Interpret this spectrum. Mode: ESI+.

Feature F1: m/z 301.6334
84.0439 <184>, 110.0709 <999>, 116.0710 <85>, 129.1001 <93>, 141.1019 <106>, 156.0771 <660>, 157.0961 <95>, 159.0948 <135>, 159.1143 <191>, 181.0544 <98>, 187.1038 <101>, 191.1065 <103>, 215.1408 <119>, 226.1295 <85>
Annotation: Fragments with one fitting formula: 84.0439 C4H6NO+. Possible markers: 84.0439 (glutamate or glutamine fragment). Formula: undetermined. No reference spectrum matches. Retention 1.7 min.

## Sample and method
Source: Mus musculus
MS platform: maXis
Extract: methanol-water (7:3)
Treatment: gavage of Taurocholic acid
Background: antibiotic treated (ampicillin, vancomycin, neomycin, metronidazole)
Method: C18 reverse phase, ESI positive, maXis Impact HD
Health: healthy
Material: duodenum
Data set: Antibiotic Mice All Tissue
MassIVE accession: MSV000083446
